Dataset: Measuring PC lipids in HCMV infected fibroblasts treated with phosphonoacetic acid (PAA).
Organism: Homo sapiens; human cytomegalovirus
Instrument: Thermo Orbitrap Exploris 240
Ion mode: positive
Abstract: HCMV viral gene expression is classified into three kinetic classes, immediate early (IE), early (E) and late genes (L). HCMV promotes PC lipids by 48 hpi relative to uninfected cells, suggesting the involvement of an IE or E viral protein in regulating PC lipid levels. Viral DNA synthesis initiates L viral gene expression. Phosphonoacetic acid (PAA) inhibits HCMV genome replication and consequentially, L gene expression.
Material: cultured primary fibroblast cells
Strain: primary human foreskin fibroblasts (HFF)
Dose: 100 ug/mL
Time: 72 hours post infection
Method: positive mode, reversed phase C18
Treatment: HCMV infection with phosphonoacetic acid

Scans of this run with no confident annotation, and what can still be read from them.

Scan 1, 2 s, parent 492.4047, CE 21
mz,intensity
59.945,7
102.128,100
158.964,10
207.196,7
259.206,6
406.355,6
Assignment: Ion formula probably C30H54NO4+. (p = 0.74).
Peak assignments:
- 102.128 = C6H16N+
- 259.206 = C18H27O+

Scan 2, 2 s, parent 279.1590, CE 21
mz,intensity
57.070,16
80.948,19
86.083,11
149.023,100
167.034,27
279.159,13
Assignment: Ion C16H23O4+, likely [M+H]+ of C16H22O4; structure open. (p = 0.71).
Chance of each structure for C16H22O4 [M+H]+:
- O=C1CCC2(CC1)OOC1(O2)C2CC3CC(C2)CC1C3: 14%
- Octyl hydrogen phthalate, CCCCCCCCOC(=O)c1ccccc1C(=O)O: 4%
- Diisobutyl phthalate, CC(C)COC(=O)c1ccccc1C(=O)OCC(C)C: 4%
- Dibutyl phthalate, CCCCOC(=O)c1ccccc1C(=O)OCCCC: 3%
- something else: 75%
Peak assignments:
- 57.070 = C4H9+
- 149.023 = C8H5O3+
- 167.034 = C8H7O4+
- 279.159 = C16H23O4+ precursor

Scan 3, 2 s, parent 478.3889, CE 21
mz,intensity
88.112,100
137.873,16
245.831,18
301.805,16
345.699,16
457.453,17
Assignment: Ion formula probably C29H52NO4+. (p = 0.74).
Peak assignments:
- 88.112 = C5H14N+

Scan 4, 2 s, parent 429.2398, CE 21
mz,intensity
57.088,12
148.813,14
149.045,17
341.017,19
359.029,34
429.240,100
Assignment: Reads as siloxane background ion. A better scan would help confirm this. (p = 0.93)

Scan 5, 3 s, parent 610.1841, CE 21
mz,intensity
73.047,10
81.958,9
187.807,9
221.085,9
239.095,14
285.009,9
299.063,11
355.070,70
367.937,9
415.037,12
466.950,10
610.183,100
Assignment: Reads as siloxane background ion. A better scan would help confirm this. (p = 0.93)

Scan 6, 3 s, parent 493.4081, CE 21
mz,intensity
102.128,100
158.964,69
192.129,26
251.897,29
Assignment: Ion formula probably C30H54NO4+. The selected precursor is its M+1 isotope peak.

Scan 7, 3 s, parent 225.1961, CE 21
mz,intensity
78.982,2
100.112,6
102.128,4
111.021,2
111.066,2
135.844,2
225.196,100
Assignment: [M+H]+ of C13H24N2O; best candidate, uncertain: Dicyclohexylurea, O=C(NC1CCCCC1)NC1CCCCC1. (p = 0.52).
Chance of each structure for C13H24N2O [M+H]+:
- Dicyclohexylurea, O=C(NC1CCCCC1)NC1CCCCC1: 52%
- something else: 48%
Peak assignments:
- 100.112 = C6H14N+
- 102.128 = C6H16N+
- 225.196 = C13H25N2O+ precursor

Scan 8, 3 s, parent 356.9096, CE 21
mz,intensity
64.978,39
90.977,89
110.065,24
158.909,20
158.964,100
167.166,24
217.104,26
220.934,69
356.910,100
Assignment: Reads as inorganic or metal-containing ion. (p = 0.80)
